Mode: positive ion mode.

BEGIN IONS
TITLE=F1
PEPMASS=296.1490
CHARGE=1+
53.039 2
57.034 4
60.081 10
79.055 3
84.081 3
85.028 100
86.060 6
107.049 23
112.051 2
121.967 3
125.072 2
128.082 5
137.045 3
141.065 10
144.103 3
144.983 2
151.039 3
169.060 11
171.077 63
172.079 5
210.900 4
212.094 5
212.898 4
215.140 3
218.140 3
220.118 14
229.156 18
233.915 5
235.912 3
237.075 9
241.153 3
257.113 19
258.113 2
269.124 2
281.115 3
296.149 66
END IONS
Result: Low-mass fragments fit 128.082 C5H10N3O+, 86.060 C4H8NO+, 85.028 C4H5O2+, 60.081 C3H10N+. Possible markers: 85.028 (the acylcarnitine marker). No formula scored well. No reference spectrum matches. Eluted at 8.3 min.

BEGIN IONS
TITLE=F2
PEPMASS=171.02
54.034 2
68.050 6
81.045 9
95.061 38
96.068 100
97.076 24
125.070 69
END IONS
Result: No formula scored well. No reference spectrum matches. Eluted at 8.4 min.

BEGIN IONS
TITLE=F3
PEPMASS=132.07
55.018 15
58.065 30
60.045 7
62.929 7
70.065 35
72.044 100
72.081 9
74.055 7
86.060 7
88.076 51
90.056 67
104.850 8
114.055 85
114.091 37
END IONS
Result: Low-mass fragments fit 72.081 C4H10N+, 70.065 C4H8N+, 58.065 C3H8N+. Possible markers: 70.065 (proline immonium). No formula scored well. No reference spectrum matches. Eluted at 8.4 min.

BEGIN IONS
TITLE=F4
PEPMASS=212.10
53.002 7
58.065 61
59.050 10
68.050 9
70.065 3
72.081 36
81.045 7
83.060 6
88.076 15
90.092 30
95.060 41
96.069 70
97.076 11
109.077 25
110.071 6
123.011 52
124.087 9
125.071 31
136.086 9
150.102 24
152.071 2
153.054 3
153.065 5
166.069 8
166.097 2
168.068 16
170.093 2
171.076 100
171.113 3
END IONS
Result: Low-mass fragments fit 97.076 C5H9N2+, 90.092 C4H12NO+, 88.076 C4H10NO+, 83.060 C4H7N2+, 72.081 C4H10N+, 68.050 C4H6N+, 59.050 C3H7O+, 58.065 C3H8N+. No formula scored well. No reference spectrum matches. Eluted at 8.4 min.

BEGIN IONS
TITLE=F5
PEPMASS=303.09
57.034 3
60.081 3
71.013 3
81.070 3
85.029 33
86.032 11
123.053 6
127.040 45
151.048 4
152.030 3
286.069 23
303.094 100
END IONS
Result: Low-mass fragments fit 85.029 C4H5O2+, 81.070 C6H9+, 71.013 C3H3O2+, 60.081 C3H10N+, 57.034 C3H5O+. Possible markers: 85.029 (the acylcarnitine marker). No formula scored well. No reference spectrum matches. Eluted at 8.4 min.

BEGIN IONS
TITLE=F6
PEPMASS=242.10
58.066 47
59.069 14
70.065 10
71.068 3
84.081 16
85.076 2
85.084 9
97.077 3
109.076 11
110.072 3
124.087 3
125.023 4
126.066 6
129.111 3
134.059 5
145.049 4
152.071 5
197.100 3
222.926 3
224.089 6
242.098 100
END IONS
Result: Low-mass fragments fit 126.066 C5H8N3O+, 124.087 C6H10N3+, 110.072 C5H8N3+, 109.076 C6H9N2+, 97.077 C5H9N2+, 84.081 C5H10N+, 70.065 C4H8N+, 58.066 C3H8N+. Possible markers: 84.081 (lysine or pipecolate immonium), 70.065 (proline immonium). No formula scored well. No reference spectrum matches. Eluted at 8.4 min.

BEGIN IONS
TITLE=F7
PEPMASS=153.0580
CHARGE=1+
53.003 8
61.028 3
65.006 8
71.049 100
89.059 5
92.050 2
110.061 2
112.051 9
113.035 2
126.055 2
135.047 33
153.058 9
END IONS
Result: No formula scored well. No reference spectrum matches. Eluted at 8.4 min.

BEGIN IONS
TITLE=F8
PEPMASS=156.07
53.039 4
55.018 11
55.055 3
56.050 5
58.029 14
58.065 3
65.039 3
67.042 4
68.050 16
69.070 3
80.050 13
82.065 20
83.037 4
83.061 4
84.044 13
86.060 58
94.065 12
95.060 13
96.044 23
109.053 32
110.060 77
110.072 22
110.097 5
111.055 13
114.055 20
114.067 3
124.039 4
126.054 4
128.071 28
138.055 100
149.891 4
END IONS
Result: Low-mass fragments fit 95.060 C5H7N2+, 94.065 C6H8N+, 82.065 C5H8N+, 80.050 C5H6N+. No formula scored well. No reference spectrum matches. Eluted at 8.4 min.

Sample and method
Species: Homo sapiens
Instrument: Q Exactive
Clinical group: resistant hypertension patients
Smoking: ExSmoker
Method: pHILIC, Q Exactive, positive mode MS/MS
Extract: chloroform/methanol/water (1:3:1)
Material: urine
Project: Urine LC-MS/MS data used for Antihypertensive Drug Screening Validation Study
